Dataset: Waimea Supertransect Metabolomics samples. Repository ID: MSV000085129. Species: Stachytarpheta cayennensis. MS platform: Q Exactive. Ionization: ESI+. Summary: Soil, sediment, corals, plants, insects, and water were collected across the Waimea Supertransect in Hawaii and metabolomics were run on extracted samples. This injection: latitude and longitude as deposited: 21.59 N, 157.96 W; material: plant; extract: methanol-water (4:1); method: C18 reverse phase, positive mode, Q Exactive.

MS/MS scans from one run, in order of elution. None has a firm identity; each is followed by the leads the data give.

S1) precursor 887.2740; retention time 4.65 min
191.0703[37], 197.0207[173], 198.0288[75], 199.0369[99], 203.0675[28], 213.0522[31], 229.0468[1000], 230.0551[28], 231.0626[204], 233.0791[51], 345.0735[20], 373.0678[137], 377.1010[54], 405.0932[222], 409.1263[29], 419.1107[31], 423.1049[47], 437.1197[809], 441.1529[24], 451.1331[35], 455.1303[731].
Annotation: Ion formula probably C44H48NaO18+.

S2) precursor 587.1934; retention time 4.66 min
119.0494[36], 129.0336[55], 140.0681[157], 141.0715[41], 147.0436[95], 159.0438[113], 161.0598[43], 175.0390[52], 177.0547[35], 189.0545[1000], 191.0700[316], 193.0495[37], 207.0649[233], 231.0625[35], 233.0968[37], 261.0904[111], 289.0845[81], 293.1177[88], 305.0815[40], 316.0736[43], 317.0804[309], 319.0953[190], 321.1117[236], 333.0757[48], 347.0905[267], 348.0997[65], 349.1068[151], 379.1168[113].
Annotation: No confident match or formula.

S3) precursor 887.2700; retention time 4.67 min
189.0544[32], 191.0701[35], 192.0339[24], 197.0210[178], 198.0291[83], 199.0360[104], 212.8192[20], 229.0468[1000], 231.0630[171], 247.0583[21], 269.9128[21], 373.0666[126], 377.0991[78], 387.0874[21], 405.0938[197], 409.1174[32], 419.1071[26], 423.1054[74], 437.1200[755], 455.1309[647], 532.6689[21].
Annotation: Fragments: 455.1309 C22H24NaO9+, 437.1200 C22H22NaO8+, 405.0938 C21H18NaO7+, 231.0630 C11H12NaO4+, 229.0468 C11H10NaO4+, 197.0210 C10H6NaO3+. Ion formula probably C44H48NaO18+.

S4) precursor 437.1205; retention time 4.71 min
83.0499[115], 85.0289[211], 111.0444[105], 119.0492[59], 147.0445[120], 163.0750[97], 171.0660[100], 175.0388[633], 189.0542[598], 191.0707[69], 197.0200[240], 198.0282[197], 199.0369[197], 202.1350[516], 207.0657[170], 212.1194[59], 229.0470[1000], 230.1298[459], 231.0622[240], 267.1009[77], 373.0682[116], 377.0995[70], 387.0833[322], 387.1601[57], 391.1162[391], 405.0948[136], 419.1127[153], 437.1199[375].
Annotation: Precursor loses CH4O to 405.0948, CH2O2 to 391.1162. Ion formula probably C22H22NaO8+.

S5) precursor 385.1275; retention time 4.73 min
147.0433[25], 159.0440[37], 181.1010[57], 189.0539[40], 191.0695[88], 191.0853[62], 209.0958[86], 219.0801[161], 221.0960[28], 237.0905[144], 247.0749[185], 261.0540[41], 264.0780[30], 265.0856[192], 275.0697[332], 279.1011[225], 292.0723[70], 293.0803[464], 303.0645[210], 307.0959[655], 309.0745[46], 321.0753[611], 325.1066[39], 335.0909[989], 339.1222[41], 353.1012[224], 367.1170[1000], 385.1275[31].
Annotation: Precursor loses H2O to 367.1170, CH4O to 353.1012. Main product ions: 367.1170 C21H19O6+, 335.0909 C20H15O5+, 321.0753 C19H13O5+, 307.0959 C19H15O4+. Ion C21H21O7+, likely [M+H]+ of C21H20O7; structure open.

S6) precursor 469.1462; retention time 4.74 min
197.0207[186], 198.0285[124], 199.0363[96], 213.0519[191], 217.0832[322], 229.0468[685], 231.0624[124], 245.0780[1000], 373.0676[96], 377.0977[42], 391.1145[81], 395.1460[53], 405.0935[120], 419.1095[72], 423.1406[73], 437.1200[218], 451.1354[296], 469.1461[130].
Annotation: Precursor loses CH4O to 437.1200. Ion formula probably C23H26NaO9+. May be an in-source fragment.

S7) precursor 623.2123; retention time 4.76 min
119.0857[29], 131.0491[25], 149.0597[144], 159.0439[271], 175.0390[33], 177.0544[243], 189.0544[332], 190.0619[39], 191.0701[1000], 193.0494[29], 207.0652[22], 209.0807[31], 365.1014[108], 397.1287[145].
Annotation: Ion formula probably C33H35O12+. This ion alone may not settle the call.

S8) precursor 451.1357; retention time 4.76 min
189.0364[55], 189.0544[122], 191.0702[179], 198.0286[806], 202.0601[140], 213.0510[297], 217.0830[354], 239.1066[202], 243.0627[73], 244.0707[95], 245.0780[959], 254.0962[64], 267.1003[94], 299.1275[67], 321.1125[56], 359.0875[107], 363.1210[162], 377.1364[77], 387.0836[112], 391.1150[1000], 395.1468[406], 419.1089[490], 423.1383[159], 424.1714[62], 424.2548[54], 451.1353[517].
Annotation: Precursor loses C2H4O2 to 391.1150. Assigned ions: 395.1468 C21H24NaO6+, 391.1150 C21H20NaO6+, 245.0780 C12H14NaO4+. Ion C23H24NaO8+, likely [M+Na]+ of C23H24O8; structure open.

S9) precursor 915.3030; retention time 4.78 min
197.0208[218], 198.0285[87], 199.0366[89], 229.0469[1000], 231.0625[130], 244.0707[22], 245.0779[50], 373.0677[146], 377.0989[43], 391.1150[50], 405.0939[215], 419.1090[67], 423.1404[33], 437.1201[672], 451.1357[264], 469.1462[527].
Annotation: Ion formula probably C46H52NaO18+.

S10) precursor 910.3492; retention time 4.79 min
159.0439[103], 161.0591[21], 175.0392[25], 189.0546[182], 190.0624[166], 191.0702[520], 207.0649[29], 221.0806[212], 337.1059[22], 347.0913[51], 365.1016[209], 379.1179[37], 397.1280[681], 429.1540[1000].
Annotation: Ion formula probably C46H56NO18+. This ion alone may not settle the call.

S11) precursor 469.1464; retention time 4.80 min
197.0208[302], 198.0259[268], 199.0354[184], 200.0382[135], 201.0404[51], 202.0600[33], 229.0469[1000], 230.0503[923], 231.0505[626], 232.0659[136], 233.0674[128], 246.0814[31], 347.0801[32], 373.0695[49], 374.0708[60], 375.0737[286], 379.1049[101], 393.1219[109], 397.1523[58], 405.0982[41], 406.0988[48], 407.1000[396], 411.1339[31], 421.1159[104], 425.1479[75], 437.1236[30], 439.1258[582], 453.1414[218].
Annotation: Ion formula probably C23H26NaO9+. May be an in-source fragment. Some main peaks are unassigned, so the spectrum may be mixed.

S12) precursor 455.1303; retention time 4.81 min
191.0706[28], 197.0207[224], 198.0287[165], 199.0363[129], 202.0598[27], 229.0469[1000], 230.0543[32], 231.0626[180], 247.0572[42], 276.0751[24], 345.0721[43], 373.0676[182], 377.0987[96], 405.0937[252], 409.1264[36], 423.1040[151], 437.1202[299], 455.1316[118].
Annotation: Precursor loses H2O to 437.1202, CH4O to 423.1040. Ion formula probably C22H24NaO9+.

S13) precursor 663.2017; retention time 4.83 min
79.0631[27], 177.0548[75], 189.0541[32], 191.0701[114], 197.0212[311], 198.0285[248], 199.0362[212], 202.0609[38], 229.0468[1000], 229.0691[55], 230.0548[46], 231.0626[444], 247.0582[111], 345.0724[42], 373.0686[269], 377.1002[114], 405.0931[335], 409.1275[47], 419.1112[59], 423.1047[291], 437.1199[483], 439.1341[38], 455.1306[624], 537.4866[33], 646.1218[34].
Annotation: Ion C33H36NaO13+, likely [M+Na]+ of C33H36O13; structure open.

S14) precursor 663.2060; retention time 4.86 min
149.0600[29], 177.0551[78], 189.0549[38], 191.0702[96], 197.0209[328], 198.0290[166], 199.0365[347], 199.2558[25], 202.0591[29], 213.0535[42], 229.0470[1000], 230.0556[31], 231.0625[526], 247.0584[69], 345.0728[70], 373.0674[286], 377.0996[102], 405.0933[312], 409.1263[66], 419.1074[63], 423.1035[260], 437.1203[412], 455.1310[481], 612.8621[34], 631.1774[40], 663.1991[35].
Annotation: Fragment formulas: 455.1310 C22H24NaO9+, 437.1203 C22H22NaO8+, 231.0625 C11H12NaO4+, 229.0470 C11H10NaO4+, 199.0365 C10H8NaO3+, 197.0209 C10H6NaO3+. Ion C33H36NaO13+, likely [M+Na]+ of C33H36O13; structure open.

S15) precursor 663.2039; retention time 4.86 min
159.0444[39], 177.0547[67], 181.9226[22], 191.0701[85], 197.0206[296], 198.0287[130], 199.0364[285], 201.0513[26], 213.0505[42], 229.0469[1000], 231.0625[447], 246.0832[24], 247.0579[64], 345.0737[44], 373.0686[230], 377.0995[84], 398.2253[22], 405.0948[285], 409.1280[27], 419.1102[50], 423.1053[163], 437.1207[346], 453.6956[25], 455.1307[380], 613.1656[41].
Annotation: Ion C33H36NaO13+, likely [M+Na]+ of C33H36O13; structure open.

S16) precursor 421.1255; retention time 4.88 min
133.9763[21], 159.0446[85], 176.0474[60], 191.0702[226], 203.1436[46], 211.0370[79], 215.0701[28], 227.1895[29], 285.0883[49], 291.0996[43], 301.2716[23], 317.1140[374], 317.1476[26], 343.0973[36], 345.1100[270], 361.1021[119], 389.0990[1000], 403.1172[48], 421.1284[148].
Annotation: Main product ions: 389.0990 C21H18NaO6+, 345.1100 C20H18NaO4+, 285.0883 C18H14NaO2+, 211.0370 C11H8NaO3+, 191.0702 C11H11O3+, 159.0446 C10H7O2+. Ion C22H22NaO7+, likely [M+Na]+ of C22H22O7; structure open.

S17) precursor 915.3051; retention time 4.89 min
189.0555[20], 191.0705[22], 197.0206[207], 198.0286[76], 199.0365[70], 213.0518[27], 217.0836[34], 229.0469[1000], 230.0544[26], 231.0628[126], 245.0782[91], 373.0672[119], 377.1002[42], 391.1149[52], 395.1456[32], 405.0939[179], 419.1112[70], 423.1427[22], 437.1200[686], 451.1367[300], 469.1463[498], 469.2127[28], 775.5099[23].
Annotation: Ion formula probably C46H52NaO18+.

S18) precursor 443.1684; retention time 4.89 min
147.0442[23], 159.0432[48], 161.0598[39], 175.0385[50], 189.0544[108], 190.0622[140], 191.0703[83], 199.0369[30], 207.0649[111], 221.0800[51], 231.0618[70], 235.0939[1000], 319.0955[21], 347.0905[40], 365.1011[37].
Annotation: Ion formula probably C24H27O8+. A better scan would help confirm this. Some main peaks are unassigned, so the spectrum may be mixed.

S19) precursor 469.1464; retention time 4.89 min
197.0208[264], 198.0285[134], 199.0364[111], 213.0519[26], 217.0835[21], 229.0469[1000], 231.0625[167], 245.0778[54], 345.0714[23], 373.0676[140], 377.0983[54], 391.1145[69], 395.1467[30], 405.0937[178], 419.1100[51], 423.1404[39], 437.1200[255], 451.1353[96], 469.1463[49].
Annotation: Ion formula probably C23H26NaO9+. May be an in-source fragment.
